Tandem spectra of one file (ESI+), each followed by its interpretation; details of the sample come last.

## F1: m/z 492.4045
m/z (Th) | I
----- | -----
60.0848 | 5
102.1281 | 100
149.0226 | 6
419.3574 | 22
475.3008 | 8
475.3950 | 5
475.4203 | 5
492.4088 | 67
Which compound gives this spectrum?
Candidate ion formulas, none certain: C30H54NO4+ (40% of fragment height). The first would be C30H53NO4 as [M+H]+. Under C30H54NO4+: fragment formulas: 149.0226 C8H5O3+, 102.1281 C6H16N+. Retention time: 490 s.

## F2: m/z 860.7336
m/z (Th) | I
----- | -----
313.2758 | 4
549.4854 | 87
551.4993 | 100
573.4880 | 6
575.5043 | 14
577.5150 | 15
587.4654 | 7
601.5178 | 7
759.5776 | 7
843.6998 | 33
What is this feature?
Ion C53H98NO7+, likely [M+NH4]+ of C53H94O7; structure open. Retention time: 585 s.

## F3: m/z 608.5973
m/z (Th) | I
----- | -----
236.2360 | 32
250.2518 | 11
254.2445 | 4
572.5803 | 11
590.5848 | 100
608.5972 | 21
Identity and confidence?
Tentatively the lipid Cer 39:1;O2 (C39H77NO3, [M+H]+). Retention time: 495 s.
Peaks:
- 236.2360: C16H30N+
- 250.2518: C17H32N+
- 590.5848: C39H76NO2+ loss of H2O
- 608.5972: C39H78NO3+ (precursor)

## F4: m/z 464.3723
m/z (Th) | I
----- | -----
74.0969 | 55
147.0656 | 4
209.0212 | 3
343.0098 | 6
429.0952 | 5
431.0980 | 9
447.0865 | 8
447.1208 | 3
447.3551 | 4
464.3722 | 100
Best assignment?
Ion formula probably C28H50NO4+. Retention time: 541 s.
Peaks:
- 74.0969: C4H12N+
- 147.0656: C6H11O4+
- 464.3722: C28H50NO4+ (precursor)

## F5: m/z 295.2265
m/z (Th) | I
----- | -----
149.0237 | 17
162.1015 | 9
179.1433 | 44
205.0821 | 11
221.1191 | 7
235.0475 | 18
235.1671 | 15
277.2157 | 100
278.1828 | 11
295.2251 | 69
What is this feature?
Ion formula C18H31O3+; adduct and structure open. Retention time: 568 s.
Peaks:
- 179.1433: C12H19O+
- 277.2157: C18H29O2+ loss of H2O
- 295.2251: C18H31O3+ (precursor)

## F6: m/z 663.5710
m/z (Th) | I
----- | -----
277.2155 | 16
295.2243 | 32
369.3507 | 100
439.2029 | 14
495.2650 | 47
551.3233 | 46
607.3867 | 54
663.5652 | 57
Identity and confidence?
Ion C45H75O3+, likely [M+H]+ of C45H74O3; structure open. Retention time: 568 s.

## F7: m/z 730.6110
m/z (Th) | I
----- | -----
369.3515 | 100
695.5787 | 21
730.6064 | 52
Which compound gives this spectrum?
Candidate ion formulas, none certain: C49H80NO3+ (90% of fragment height). Retention time: 550 s.

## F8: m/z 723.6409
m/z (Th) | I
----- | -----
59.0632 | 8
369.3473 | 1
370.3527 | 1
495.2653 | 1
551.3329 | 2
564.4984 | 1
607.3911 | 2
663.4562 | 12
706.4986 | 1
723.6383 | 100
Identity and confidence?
Ion formula probably C47H83N2O3+. This ion alone may not settle the call. Retention time: 552 s.

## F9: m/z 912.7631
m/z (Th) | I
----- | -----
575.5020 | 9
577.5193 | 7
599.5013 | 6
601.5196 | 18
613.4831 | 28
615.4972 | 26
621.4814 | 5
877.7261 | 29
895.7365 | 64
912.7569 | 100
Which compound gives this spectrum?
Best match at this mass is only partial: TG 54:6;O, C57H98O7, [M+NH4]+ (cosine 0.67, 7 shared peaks). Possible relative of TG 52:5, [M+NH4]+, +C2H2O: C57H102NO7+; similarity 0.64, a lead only. Neutral losses: NH3 to 895.7365, H2O + NH3 to 877.7261. Retention time: 555 s.

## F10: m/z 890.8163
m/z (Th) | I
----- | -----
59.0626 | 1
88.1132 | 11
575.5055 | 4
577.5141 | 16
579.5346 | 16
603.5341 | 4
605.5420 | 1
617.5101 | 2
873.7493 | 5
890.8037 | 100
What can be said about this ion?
Ion formula C56H108NO6+; adduct and structure open. A better scan would help confirm this. Retention time: 610 s.

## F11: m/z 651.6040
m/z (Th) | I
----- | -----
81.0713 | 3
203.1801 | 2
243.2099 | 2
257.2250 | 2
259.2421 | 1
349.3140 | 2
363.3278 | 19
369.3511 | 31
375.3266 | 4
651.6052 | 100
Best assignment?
Tentatively the lipid CE 18:1 (C45H78O2, [M+H]+). Retention time: 658 s.
Peaks:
- 203.1801: C15H23+
- 243.2099: C18H27+
- 257.2250: C19H29+
- 259.2421: C19H31+
- 369.3511: C27H45+
- 375.3266: C25H43O2+
- 651.6052: C45H79O2+ (precursor)

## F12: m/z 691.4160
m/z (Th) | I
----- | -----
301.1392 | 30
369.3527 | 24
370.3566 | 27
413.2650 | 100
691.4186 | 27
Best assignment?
Ion formula probably C40H60NaO8+. Retention time: 665 s.
Peaks:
- 301.1392: C16H22NaO4+
- 369.3527: C27H45+
- 413.2650: C24H38NaO4+
- 691.4186: C40H60NaO8+ (precursor)

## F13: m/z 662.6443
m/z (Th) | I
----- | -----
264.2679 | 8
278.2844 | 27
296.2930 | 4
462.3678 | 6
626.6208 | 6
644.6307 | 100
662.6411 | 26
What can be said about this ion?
Tentatively the lipid Cer 43:2;O2 (C43H83NO3, [M+H]+). Retention time: 518 s.
Peaks:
- 264.2679: C18H34N+
- 278.2844: C19H36N+
- 296.2930: C19H38NO+
- 626.6208: C43H80NO+ loss of 2 H2O
- 644.6307: C43H82NO2+ loss of H2O
- 662.6411: C43H84NO3+ (precursor)

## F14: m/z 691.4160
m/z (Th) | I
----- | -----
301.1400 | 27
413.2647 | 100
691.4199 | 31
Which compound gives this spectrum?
Ion formula probably C40H60NaO8+. Retention time: 491 s.
Peaks:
- 301.1400: C16H22NaO4+
- 413.2647: C24H38NaO4+
- 691.4199: C40H60NaO8+ (precursor)

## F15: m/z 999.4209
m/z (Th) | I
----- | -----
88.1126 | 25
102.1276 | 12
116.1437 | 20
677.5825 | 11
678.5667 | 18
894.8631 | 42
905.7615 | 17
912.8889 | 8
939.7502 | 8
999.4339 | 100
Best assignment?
Low-mass fragments fit 116.1437 C7H18N+, 102.1276 C6H16N+, 88.1126 C5H14N+. Retention time: 628 s.

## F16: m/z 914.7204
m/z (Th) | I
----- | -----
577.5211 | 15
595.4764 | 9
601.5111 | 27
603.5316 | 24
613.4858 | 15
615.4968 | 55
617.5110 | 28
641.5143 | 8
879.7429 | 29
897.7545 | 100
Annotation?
Ion formula probably C59H96NO6+. Retention time: 572 s.

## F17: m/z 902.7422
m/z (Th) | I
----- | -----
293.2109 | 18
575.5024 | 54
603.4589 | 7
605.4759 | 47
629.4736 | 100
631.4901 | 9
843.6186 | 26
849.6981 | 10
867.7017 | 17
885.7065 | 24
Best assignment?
Ion formula C55H100NO8+; adduct and structure open. Retention time: 524 s.

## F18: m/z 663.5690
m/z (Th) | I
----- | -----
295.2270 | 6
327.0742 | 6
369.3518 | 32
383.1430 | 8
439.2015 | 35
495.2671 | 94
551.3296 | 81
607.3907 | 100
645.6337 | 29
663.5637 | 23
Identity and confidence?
Ion formula C45H75O3+; adduct and structure open. A better scan would help confirm this. Retention time: 513 s.

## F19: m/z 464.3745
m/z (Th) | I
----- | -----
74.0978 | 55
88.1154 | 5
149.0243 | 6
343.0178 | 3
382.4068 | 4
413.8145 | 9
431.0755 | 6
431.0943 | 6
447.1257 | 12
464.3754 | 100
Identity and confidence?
Ion formula probably C28H50NO4+. A better scan would help confirm this. Retention time: 490 s.

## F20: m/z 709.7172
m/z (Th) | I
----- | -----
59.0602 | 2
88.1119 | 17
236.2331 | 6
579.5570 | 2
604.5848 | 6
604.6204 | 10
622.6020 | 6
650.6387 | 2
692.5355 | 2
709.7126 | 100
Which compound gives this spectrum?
Low-mass fragments fit 88.1119 C5H14N+, 59.0602 C2H7N2+. Retention time: 511 s.

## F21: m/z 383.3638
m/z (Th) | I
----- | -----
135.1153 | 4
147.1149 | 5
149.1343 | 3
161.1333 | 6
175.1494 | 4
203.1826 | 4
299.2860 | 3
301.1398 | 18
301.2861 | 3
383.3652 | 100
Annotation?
Low-mass fragments fit 161.1333 C12H17+. Retention time: 651 s.

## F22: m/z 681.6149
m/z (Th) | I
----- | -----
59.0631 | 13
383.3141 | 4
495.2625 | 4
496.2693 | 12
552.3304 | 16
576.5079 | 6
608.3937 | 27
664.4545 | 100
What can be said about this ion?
Ion formula C41H81N2O5+; adduct and structure open. This ion alone may not settle the call. Some main peaks are unassigned, so the spectrum may be mixed. Retention time: 508 s.

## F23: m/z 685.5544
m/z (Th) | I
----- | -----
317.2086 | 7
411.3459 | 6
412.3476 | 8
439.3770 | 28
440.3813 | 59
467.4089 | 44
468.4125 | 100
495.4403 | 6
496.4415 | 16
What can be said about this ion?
Ion formula probably C45H74NaO3+. This ion alone may not settle the call. Some main peaks are unassigned, so the spectrum may be mixed. Retention time: 543 s.

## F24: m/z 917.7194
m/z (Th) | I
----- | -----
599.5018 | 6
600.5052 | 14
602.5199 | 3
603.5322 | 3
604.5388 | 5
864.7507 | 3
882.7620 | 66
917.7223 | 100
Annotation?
Ion formula C57H98NaO7+; adduct and structure open. This ion alone may not settle the call. Retention time: 557 s.

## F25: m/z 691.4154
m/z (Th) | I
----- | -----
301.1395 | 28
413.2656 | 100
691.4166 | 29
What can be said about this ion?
Ion formula probably C40H60NaO8+. A better scan would help confirm this. Retention time: 516 s.
Peaks:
- 301.1395: C16H22NaO4+
- 413.2656: C24H38NaO4+
- 691.4166: C40H60NaO8+ (precursor)

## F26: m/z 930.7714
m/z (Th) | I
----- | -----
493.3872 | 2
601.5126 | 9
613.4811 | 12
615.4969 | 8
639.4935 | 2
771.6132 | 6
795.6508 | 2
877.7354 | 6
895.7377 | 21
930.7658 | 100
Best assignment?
Neutral losses: H2O + NH3 to 895.7377. Retention time: 517 s.

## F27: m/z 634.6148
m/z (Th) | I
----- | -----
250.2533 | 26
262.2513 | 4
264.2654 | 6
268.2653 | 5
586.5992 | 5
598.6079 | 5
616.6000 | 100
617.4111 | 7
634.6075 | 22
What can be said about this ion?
Ion C41H80NO3+, likely [M+H]+ of C41H79NO3; structure open. Class: Sphingolipids. A better scan would help confirm this. Retention time: 496 s.
Peaks:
- 250.2533: C17H32N+
- 262.2513: C18H32N+
- 616.6000: C41H78NO2+ loss of H2O
- 634.6075: C41H80NO3+ (precursor)

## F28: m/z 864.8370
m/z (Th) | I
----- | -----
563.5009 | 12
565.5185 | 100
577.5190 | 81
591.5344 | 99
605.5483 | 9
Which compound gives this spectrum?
Ion formula probably C55H110NO5+. Retention time: 637 s.

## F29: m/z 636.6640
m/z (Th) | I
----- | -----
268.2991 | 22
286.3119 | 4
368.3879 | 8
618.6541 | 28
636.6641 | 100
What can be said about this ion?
Tentatively N-[(2S,3R)-3-hydroxyoctadecan-2-yl]tetracosanamide, CCCCCCCCCCCCCCCCCCCCCCCC(=O)NC(C)C(O)CCCCCCCCCCCCCCC or a related isomer (C42H85NO2, [M+H]+). Retention time: 558 s.
Ranked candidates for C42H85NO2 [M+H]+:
- N-[(2S,3R)-3-hydroxyoctadecan-2-yl]tetracosanamide, CCCCCCCCCCCCCCCCCCCCCCCC(=O)NC(C)C(O)CCCCCCCCCCCCCCC 0.53
- N-(1-hydroxyoctadecan-2-yl)tetracosanamide, CCCCCCCCCCCCCCCCCCCCCCCC(=O)NC(CO)CCCCCCCCCCCCCCCC 0.05
- something else 0.42
Peaks:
- 268.2991: C18H38N+
- 286.3119: C18H40NO+
- 368.3879: C24H50NO+
- 618.6541: C42H84NO+ loss of H2O
- 636.6641: C42H86NO2+ (precursor)

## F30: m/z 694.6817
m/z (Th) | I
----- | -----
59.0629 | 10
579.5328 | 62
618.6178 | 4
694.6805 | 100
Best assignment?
Likely inorganic or metal-containing ion. Retention time: 521 s.

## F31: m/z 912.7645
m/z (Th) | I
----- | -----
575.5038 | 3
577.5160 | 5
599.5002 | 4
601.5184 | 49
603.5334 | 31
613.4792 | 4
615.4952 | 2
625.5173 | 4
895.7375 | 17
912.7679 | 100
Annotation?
Ion formula probably C57H102NO7+. Retention time: 590 s.
Peaks:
- 575.5038: C37H67O4+
- 577.5160: C37H69O4+
- 599.5002: C39H67O4+
- 601.5184: C39H69O4+
- 603.5334: C39H71O4+
- 613.4792: C39H65O5+
- 615.4952: C39H67O5+
- 625.5173: C41H69O4+
- 895.7375: C57H99O7+ loss of NH3
- 912.7679: C57H102NO7+ (precursor)

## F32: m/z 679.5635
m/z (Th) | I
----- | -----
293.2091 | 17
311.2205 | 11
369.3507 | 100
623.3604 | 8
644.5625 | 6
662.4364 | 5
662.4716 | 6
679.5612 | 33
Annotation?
Ion formula probably C45H75O4+. A better scan would help confirm this. Retention time: 523 s.
Peaks:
- 311.2205: C18H31O4+
- 369.3507: C27H45+
- 679.5612: C45H75O4+ (precursor)

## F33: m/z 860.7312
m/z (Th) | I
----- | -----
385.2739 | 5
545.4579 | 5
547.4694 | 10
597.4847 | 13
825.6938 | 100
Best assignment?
Ion C53H98NO7+, likely [M+NH4]+ of C53H94O7; structure open. Class: Glycerolipids. Retention time: 522 s.
Peaks:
- 385.2739: C25H37O3+
- 545.4579: C35H61O4+
- 547.4694: C35H63O4+
- 825.6938: C53H93O6+ loss of H2O + NH3

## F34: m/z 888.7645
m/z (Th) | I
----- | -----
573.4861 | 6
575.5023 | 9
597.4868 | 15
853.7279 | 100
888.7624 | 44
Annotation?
Ion C55H102NO7+, likely [M+NH4]+ of C55H98O7; structure open. Class: Glycerolipids. Retention time: 545 s.
Peaks:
- 573.4861: C37H65O4+
- 575.5023: C37H67O4+
- 853.7279: C55H97O6+ loss of H2O + NH3
- 888.7624: C55H102NO7+ (precursor)

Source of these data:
Study design: Untargeted lipidomics compares hepatic lipid profiles of wild type and knockout mice fed a high fat diet for 10 weeks. Each sample pooled liver tissue from three mice of the same group.
Sample: run type: pooled QC; method: QTOF positive mode
Title: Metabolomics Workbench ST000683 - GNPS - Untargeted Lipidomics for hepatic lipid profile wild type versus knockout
Tags: Metabolomics Workbench, ST000683, MS analysis
